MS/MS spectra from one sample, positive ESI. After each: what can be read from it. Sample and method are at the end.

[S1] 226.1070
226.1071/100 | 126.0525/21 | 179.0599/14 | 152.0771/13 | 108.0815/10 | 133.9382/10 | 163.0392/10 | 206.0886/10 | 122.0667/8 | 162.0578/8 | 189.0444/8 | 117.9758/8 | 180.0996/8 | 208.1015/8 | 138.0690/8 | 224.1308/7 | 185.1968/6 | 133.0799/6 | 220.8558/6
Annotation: Ion formula probably C11H16NO4+. Retention 38 s.

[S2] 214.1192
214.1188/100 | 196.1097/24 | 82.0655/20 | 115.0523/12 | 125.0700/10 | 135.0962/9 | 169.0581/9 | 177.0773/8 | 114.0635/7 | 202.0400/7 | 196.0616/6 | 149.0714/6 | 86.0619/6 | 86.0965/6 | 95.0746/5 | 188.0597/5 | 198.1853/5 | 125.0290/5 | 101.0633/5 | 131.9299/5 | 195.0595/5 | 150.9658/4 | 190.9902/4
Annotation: Ion formula probably C9H16N3O3+. This scan alone may not settle the call. Retention 31 s.

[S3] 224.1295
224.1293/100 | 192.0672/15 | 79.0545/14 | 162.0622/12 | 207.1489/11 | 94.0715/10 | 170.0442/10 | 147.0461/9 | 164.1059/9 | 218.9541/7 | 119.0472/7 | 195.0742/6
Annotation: Ion formula probably C12H18NO3+. This scan alone may not settle the call. Retention 99 s.

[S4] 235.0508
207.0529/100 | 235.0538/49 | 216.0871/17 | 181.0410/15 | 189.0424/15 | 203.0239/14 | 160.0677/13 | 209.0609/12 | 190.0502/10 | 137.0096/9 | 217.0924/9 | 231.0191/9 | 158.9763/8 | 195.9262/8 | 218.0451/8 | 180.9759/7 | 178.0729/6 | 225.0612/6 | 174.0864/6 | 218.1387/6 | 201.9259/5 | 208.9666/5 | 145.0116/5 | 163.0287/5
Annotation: Likely metal adduct ion. This scan alone may not settle the call. Confidence 0.78. Retention 35 s.

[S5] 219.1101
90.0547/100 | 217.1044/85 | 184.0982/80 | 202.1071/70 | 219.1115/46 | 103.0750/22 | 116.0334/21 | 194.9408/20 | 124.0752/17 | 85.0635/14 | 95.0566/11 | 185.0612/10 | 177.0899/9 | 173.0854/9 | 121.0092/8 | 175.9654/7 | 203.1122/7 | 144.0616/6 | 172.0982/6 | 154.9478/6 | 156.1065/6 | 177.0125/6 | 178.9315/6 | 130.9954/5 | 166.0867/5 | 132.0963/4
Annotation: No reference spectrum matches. Formula: undetermined. Low-mass fragments fit 172.0982 C8H14NO3+, 90.0547 C3H8NO2+. Retention 77 s.

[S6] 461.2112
242.1010/100 C9H17NNaO5+ | 243.1041/21 | 351.1502/14 | 253.0689/13 | 99.1178/13 C7H15+ | 206.0032/11 | 310.0157/11 | 202.0547/11 | 204.9820/9 | 441.1795/9 | 335.9455/8 | 346.8892/8 | 253.0441/7 | 431.2720/7 | 265.0731/7 | 348.1887/7 | 277.9595/7 | 366.9753/7 | 409.9935/6 | 414.2176/6 | 293.0130/6 | 436.8015/6 | 173.1296/6 C8H17N2O2+ | 355.8381/6 | 364.1271/6 C14H22NO10+ (loss of C4H12NNa) | 446.1412/6 | 446.2129/5 | 459.1554/5
Annotation: [2M+Na]+ of C9H17NO5, probably pantothenic acid, CC(C)(CO)C(O)C(=O)NCCC(=O)O. This ion alone may not settle the call. Confidence 0.84. Retention 73 s.

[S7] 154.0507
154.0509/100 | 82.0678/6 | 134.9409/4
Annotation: Ion formula probably C7H8NO3+. This scan alone may not settle the call. Retention 58 s.

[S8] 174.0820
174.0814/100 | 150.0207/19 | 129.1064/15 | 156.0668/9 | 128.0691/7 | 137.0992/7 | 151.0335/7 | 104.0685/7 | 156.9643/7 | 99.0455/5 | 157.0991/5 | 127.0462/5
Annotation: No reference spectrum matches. Formula: undetermined. Retention 34 s.

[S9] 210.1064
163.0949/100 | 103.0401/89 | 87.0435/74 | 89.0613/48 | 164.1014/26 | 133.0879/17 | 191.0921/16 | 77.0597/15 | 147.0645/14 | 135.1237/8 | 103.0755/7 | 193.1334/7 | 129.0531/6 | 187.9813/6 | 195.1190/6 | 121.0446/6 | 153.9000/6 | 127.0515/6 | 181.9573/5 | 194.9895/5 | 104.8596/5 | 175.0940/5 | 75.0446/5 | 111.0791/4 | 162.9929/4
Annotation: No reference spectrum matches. Formula: undetermined. Losses from the precursor: CH2O2 to 164.1014. Retention 72 s.

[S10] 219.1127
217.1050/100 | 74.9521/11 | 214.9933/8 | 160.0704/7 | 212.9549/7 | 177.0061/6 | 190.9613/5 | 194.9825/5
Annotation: Ion formula probably C12H15N2O2+. This scan alone may not settle the call. Retention 82 s.

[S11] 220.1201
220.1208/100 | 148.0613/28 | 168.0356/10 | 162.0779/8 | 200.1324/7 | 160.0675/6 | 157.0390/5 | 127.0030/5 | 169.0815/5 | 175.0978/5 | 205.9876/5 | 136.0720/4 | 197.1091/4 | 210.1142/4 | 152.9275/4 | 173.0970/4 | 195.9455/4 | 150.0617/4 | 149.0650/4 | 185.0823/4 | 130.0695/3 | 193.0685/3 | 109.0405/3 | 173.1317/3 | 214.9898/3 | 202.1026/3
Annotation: Ion formula probably C10H14N5O+. This scan alone may not settle the call. Retention 31 s.

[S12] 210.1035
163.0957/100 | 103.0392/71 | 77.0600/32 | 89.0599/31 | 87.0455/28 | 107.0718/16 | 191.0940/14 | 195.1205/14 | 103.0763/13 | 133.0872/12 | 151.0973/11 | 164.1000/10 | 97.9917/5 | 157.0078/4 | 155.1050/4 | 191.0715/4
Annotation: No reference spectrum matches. Formula: undetermined. Low-mass fragments fit 133.0872 C6H13O3+. Retention 81 s.

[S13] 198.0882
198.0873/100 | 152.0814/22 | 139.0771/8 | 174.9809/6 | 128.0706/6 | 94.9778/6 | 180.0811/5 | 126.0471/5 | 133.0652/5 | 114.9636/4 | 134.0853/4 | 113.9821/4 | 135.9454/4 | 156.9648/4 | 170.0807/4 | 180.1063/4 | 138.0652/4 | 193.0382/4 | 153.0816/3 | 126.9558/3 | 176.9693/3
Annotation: Ion formula probably C8H12N3O3+. The call may need more than this one scan. Retention 41 s.

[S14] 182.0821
136.0760/100 C8H10NO+ tyrosine immonium | 165.0569/61 | 182.0814/48 C9H12NO3+ precursor | 147.0461/19 | 123.0440/18 C7H7O2+ (loss of C2H5NO) | 119.0510/16 | 159.9716/12 | 97.9706/7 | 166.0543/6 | 137.0824/6 | 91.0542/5 C7H7+ benzyl/tropylium
Annotation: C9H11NO3, seen as [M+H]+; assigned to Tyrosine, NC(Cc1ccc(O)cc1)C(=O)O. This scan alone may not settle the call. Confidence 0.91. Retention 31 s.
Chance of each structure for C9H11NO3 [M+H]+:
91% Tyrosine, NC(Cc1ccc(O)cc1)C(=O)O
9% other

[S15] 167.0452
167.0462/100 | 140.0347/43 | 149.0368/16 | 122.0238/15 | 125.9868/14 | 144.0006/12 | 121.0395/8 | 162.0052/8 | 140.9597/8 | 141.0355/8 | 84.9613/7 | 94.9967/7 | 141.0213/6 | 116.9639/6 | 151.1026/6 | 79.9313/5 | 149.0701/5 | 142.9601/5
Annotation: Likely formula C7H6N2O3 ([M+H]+, ion C7H7N2O3+). Retention 84 s.

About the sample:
Organism or sample type: Homo sapiens
Mass spectrometer: maXis
Preparation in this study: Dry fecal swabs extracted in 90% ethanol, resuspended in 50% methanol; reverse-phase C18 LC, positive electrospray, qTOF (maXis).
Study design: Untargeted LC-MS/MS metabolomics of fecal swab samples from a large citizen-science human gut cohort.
Material: feces
Extract: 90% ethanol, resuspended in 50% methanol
Clinical group: healthy
Data set: AmericanGut3K dataset
